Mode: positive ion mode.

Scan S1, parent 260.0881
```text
219.0622 <1.00> <C10H12NaO4+ (C2H3N lost)>
104.0704 <0.08> <C4H10NO2+ (C8H5NaO2 lost)>
181.0853 <0.06> <C10H13O3+ (C2H2NNaO lost)>
220.0655 <0.05>
128.1067 <0.05>
163.0746 <0.04> <C10H11O2+ (C2H4NNaO2 lost)>
86.0962 <0.04> <C5H12N+ (C7H3NaO4 lost)>
242.0876 <0.04>
231.0643 <0.03>
```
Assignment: Tentative composition C12H15NNaO4+. Estimated probability 0.50. Elutes at 2.6 min.

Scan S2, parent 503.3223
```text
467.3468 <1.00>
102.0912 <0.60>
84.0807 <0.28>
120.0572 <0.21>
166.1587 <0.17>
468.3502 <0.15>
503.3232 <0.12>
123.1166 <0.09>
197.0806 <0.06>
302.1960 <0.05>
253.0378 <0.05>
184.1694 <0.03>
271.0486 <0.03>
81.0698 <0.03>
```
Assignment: Precursor loses HCl to 467.3468. By mass alone: 166.1587 C11H20N+, 123.1166 C9H15+, 102.0912 C5H12NO+, 84.0807 C5H10N+. Often a marker: 84.0807 (lysine or pipecolate immonium); isomers are possible. Elutes at 2.7 min.

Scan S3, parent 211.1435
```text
211.1436 <1.00> <C11H19N2O2+ precursor>
165.0542 <0.49>
70.0650 <0.43> <C4H8N+ (C7H11NO2 lost)>
183.1488 <0.08> <C10H19N2O+ (CO lost)>
57.0700 <0.08> <C4H9+ (C7H10N2O2 lost)>
86.0962 <0.07> <C5H12N+ (C6H7NO2 lost)>
193.0492 <0.07>
121.0645 <0.05> <C8H9O+ (C3H10N2O lost)>
114.0911 <0.05> <C6H12NO+ (C5H7NO lost)>
170.0807 <0.04>
166.0575 <0.03>
151.0387 <0.03>
140.0339 <0.03>
137.0600 <0.02> <C8H9O2+ (C3H10N2 lost)>
168.1011 <0.02> <C9H14NO2+ (C2H5N lost)>
138.1275 <0.02> <C9H16N+ (C2H3NO2 lost)>
151.0863 <0.02> <C8H11N2O+ (C3H8O lost)>
194.1167 <0.02>
```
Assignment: Ion C11H19N2O2+, likely [M+H]+ of C11H18N2O2; structure open. Estimated probability 0.95. Elutes at 2.7 min.
Ranked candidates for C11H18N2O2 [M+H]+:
- 0.28 Cyclo(proline-leucine), CC(C)CC1NC(=O)C2CCCN2C1=O
- 0.72 none of these

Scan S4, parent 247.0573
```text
203.0675 <1.00> <C10H12NaO3+ (CO2 lost)>
247.0578 <0.20> <C11H12NaO5+ precursor>
106.0861 <0.14>
205.0833 <0.08>
86.0962 <0.07>
204.0710 <0.05>
87.0996 <0.04>
```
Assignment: Tentative composition C11H12NaO5+. Estimated probability 0.66. Elutes at 2.6 min.

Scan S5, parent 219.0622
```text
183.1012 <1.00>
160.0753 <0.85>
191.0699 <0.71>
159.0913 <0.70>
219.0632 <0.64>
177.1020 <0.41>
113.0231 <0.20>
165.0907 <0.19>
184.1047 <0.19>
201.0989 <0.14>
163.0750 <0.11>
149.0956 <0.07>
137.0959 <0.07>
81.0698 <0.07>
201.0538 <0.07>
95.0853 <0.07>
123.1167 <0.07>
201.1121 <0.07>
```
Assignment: Ion C10H12NaO4+, likely [M+Na]+ of C10H12O4; structure open. Some main peaks are unassigned, so the spectrum may be mixed. Elutes at 2.6 min.

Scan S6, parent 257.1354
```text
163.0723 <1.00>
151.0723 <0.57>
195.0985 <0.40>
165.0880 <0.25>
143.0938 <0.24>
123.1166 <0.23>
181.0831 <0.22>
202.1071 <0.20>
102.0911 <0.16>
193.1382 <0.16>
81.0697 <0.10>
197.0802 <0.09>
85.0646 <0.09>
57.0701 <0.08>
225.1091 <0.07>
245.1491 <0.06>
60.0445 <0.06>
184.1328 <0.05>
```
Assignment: By mass alone: 102.0911 C5H12NO+, 85.0646 C5H9O+, 81.0697 C6H9+, 60.0445 C2H6NO+, 57.0701 C4H9+. Elutes at 2.6 min.

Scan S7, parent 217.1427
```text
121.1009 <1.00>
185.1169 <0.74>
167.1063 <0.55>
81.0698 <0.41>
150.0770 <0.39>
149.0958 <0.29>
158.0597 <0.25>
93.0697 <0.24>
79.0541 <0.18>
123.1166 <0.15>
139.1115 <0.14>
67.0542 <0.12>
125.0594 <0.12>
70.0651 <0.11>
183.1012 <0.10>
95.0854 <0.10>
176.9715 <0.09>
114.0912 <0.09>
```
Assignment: Precursor loses CH4O to 185.1169. By mass alone: 139.1115 C9H15O+, 123.1166 C9H15+, 95.0854 C7H11+, 81.0698 C6H9+, 70.0651 C4H8N+, 67.0542 C5H7+. Elutes at 2.7 min.

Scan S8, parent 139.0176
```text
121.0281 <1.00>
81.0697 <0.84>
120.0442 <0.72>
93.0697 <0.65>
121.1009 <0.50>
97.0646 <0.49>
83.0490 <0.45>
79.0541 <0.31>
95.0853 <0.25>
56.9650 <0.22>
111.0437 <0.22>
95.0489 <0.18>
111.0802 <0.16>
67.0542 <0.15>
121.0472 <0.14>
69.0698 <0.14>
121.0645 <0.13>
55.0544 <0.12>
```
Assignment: By mass alone: 55.0544 C4H7+. Elutes at 2.8 min.

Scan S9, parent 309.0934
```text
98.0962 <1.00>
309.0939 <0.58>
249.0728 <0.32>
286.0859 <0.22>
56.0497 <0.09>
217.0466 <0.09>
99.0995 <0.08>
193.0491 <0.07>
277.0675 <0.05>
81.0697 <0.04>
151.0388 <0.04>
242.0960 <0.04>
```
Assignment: Ion C13H18NaO7+, likely [M+Na]+ of C13H18O7; structure open. Elutes at 2.8 min.

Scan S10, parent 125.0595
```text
125.0594 <1.00> <C7H9O2+ precursor>
79.0541 <0.72> <C6H7+ (CH2O2 lost)>
97.0282 <0.42> <C5H5O2+ (C2H4 lost)>
81.0697 <0.41> <C6H9+ (CO2 lost)>
97.0646 <0.41> <C6H9O+ (CO lost)>
84.9595 <0.38>
83.0490 <0.18> <C5H7O+ (C2H2O lost)>
71.0127 <0.17> <C3H3O2+ (C4H6 lost)>
69.0334 <0.17> <C4H5O+ (C3H4O lost)>
82.0730 <0.15>
55.0181 <0.14> <C3H3O+ (C4H6O lost)>
107.0488 <0.13> <C7H7O+ (H2O lost)>
96.0441 <0.13>
102.9699 <0.12>
55.0544 <0.11> <C4H7+ (C3H2O2 lost)>
80.0573 <0.09>
67.0542 <0.08> <C5H7+ (C2H2O2 lost)>
107.0851 <0.08>
```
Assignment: Ion C7H9O2+, likely [M+H]+ of C7H8O2; structure open. Estimated probability 0.75. Elutes at 2.8 min.

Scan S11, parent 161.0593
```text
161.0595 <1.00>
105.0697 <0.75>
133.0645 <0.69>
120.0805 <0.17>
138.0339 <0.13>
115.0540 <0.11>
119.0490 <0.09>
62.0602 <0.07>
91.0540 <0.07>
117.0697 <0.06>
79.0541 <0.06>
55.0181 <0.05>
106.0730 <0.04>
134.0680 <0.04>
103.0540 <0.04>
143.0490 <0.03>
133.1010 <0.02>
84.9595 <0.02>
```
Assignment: Precursor loses CO to 133.0645, C2H2O to 119.0490, CH2O2 to 115.0540. Candidate ion formulas, none certain: C10H9O2+, score 0.94. Under C10H9O2+: fragment formulas: 133.0645 C9H9O+, 119.0490 C8H7O+, 117.0697 C9H9+, 115.0540 C9H7+, 105.0697 C8H9+, 103.0540 C8H7+, 91.0540 C7H7+, 79.0541 C6H7+, 55.0181 C3H3O+. Elutes at 2.6 min.

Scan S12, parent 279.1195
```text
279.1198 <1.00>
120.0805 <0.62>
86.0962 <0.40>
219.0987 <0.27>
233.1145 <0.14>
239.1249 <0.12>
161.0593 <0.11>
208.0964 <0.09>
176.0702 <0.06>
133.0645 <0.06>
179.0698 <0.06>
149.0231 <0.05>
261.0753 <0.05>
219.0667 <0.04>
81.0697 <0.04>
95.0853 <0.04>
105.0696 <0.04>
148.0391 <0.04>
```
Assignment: Precursor loses CH2O2 to 233.1145, C2H4O2 to 219.0987. By mass alone: 120.0805 C8H10N+, 105.0696 C8H9+, 95.0853 C7H11+, 86.0962 C5H12N+, 81.0697 C6H9+. Often a marker: 120.0805 (phenylalanine immonium), 86.0962 (leucine or isoleucine immonium); isomers are possible. Elutes at 2.8 min.

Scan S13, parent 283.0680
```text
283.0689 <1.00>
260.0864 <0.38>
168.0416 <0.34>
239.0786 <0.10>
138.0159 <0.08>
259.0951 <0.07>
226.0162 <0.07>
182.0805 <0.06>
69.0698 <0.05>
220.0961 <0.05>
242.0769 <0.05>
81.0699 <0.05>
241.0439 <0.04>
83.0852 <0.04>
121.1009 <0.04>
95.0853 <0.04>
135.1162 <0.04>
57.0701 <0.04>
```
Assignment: Tentative composition C13H12N2NaO4+. A better scan would help confirm this. Elutes at 2.7 min.

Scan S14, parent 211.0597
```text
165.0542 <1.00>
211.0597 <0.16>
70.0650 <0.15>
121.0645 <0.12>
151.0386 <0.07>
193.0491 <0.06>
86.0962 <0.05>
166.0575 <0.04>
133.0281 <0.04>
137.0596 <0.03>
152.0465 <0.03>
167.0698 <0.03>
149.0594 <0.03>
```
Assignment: Precursor loses CH2O2 to 165.0542. By mass alone: 121.0645 C8H9O+. Elutes at 2.8 min.

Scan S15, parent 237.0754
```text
237.0751 <1.00> <C12H13O5+ precursor>
220.1081 <0.38>
137.0595 <0.21> <C8H9O2+ (C4H4O3 lost)>
193.0492 <0.17> <C10H9O4+ (C2H4O lost)>
111.0438 <0.16> <C6H7O2+ (C6H6O3 lost)>
207.0647 <0.15> <C11H11O4+ (CH2O lost)>
69.0335 <0.15> <C4H5O+ (C8H8O4 lost)>
149.0230 <0.14> <C8H5O3+ (C4H8O2 lost)>
99.0075 <0.13> <C4H3O3+ (C8H10O2 lost)>
195.0285 <0.10> <C9H7O5+ (C3H6 lost)>
95.0489 <0.10> <C6H7O+ (C6H6O4 lost)>
55.0181 <0.09> <C3H3O+ (C9H10O4 lost)>
196.0961 <0.09>
139.0387 <0.09> <C7H7O3+ (C5H6O2 lost)>
165.0542 <0.09> <C9H9O3+ (C3H4O2 lost)>
147.0437 <0.08> <C9H7O2+ (C3H6O3 lost)>
119.0489 <0.08> <C8H7O+ (C4H6O4 lost)>
93.0334 <0.07> <C6H5O+ (C6H8O4 lost)>
```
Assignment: Ion C12H13O5+, likely [M+H]+ of C12H12O5; structure open. Estimated probability 0.75. Elutes at 2.6 min.
Ranked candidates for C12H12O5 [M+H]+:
- 0.22 Radicinin, CC=Cc1cc2c(c(=O)o1)C(=O)C(O)C(C)O2
- 0.78 none of these

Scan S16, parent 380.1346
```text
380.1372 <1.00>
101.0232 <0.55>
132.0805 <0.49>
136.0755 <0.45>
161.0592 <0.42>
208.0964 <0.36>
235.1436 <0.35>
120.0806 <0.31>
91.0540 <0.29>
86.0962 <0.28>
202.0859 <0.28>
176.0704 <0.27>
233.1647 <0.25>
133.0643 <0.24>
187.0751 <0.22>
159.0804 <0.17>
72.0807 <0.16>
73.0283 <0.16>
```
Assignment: By mass alone: 136.0755 C8H10NO+, 132.0805 C9H10N+, 120.0806 C8H10N+, 101.0232 C4H5O3+, 91.0540 C7H7+, 86.0962 C5H12N+, 73.0283 C3H5O2+, 72.0807 C4H10N+. Often a marker: 136.0755 (tyrosine immonium), 120.0806 (phenylalanine immonium), 91.0540 (benzyl or tropylium); isomers are possible. Elutes at 2.6 min.

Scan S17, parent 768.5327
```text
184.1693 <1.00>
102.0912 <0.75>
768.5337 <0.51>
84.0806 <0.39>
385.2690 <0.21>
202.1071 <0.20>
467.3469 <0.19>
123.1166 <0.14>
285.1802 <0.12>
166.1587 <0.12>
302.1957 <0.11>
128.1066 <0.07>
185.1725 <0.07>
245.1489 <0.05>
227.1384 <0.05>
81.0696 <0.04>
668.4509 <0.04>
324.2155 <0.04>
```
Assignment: By mass alone: 166.1587 C11H20N+, 128.1066 C7H14NO+, 123.1166 C9H15+, 102.0912 C5H12NO+, 84.0806 C5H10N+. Often a marker: 84.0806 (lysine or pipecolate immonium); isomers are possible. Elutes at 2.6 min.

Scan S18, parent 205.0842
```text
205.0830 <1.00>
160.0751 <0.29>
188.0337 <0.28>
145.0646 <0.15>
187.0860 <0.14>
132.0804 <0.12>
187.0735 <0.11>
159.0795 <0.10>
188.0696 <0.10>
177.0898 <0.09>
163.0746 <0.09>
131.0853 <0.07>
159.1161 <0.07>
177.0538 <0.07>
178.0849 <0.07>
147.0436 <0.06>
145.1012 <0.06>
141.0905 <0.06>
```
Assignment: Precursor loses H2O to 187.0735, CO to 177.0898, C2H2O to 163.0746, CH2O2 to 159.0795. By mass alone: 145.1012 C11H13+, 141.0905 C8H13O2+, 132.0804 C9H10N+, 131.0853 C10H11+. Elutes at 2.7 min.

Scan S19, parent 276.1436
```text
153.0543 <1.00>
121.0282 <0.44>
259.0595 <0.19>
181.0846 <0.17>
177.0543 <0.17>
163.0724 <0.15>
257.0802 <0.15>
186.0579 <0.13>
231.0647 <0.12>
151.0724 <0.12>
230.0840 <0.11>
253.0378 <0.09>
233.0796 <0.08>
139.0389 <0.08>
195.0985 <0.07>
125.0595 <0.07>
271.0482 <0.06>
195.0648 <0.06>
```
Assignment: Ion C12H22NO6+, likely [M+NH4]+ of C12H18O6; structure open. Some main peaks are unassigned, so the spectrum may be mixed. Elutes at 2.6 min.

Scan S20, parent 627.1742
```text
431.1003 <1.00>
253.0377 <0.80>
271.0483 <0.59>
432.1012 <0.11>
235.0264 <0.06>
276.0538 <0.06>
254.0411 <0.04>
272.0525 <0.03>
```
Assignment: Candidate ion formulas, none certain: C29H31N4O10S+, score 0.09. Elutes at 2.7 min.

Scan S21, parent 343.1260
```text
343.1272 <1.00> <C16H20N2NaO5+ precursor>
86.0962 <0.32> <C5H12N+>
116.0704 <0.22> <C5H10NO2+>
199.1801 <0.16>
227.1749 <0.06>
213.0673 <0.04>
198.1124 <0.04> <C10H16NO3+ (C6H4NNaO2 lost)>
70.0650 <0.03> <C4H8N+>
325.1180 <0.03>
271.0805 <0.03>
199.0364 <0.03> <C10H8NaO3+ (C6H12N2O2 lost)>
200.1835 <0.02>
87.0996 <0.02>
109.1010 <0.02> <C8H13+>
155.0337 <0.02> <C7H7O4+ (C9H13N2NaO lost)>
326.1234 <0.02>
254.0787 <0.02> <C13H13NNaO3+ (C3H7NO2 lost)>
228.0750 <0.02>
```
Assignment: Tentative composition C16H20N2NaO5+. Another ion of the same compound would help confirm this. Estimated probability 0.57. Elutes at 2.6 min.

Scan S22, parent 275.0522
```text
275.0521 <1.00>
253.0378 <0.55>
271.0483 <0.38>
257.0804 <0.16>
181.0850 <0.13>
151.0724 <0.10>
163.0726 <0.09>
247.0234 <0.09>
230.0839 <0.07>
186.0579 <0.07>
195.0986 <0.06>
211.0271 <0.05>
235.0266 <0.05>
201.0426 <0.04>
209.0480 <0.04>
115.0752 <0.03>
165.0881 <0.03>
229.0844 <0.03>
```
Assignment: Composition C12H12NaO6+; not identified further. A better scan would help confirm this. Elutes at 2.7 min.

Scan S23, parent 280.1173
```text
261.0751 <1.00>
217.0490 <0.45> <C12H9O4+ (C2H9NO lost)>
189.0542 <0.38> <C11H9O3+ (C3H9NO2 lost)>
262.0790 <0.29>
161.0592 <0.21> <C10H9O2+ (C4H9NO3 lost)>
208.0964 <0.18> <C11H14NO3+ (C3H4O2 lost)>
133.0645 <0.13> <C9H9O+ (C5H9NO4 lost)>
179.0699 <0.13> <C10H11O3+ (C4H7NO2 lost)>
176.0701 <0.12> <C10H10NO2+ (C4H8O3 lost)>
120.0805 <0.11>
218.0524 <0.11>
258.0911 <0.09>
280.1173 <0.09> <C14H18NO5+ precursor>
148.0389 <0.08>
105.0697 <0.08> <C8H9+ (C6H9NO5 lost)>
187.0751 <0.07> <C12H11O2+ (C2H7NO3 lost)>
151.0750 <0.07> <C9H11O2+ (C5H7NO3 lost)>
159.0799 <0.07> <C11H11O+ (C3H7NO4 lost)>
```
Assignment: Ion C14H18NO5+, likely [M+NH4]+ of C14H14O5; structure open. Estimated probability 0.75. Elutes at 2.6 min.

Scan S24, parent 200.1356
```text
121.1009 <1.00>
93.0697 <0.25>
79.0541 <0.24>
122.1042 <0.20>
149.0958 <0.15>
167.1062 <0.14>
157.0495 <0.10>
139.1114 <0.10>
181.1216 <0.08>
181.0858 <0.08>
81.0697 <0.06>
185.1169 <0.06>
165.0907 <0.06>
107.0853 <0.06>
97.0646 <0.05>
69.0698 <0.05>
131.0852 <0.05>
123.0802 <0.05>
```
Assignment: Ion C11H19O3+, likely [M+H]+ of C11H18O3; structure open. The selected precursor is its M+1 isotope peak. Estimated probability 0.89. Elutes at 2.7 min.

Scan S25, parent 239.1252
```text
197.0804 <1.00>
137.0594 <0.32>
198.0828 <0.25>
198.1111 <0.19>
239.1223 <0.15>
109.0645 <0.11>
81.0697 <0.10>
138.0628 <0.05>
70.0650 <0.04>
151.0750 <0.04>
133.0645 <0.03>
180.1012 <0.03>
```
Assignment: Composition C11H20NaO4+; not identified further. Another ion of the same compound would help confirm this. Elutes at 2.7 min.

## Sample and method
Mass spectrometer: Q Exactive
Preparation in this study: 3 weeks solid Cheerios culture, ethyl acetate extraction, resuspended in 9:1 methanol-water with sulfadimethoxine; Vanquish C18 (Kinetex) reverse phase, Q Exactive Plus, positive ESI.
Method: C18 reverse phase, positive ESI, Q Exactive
Run type: pooled QC
Dataset: Chemical and Genetic Fungal Diversity
Tags: LCMS, ALTERNARIA
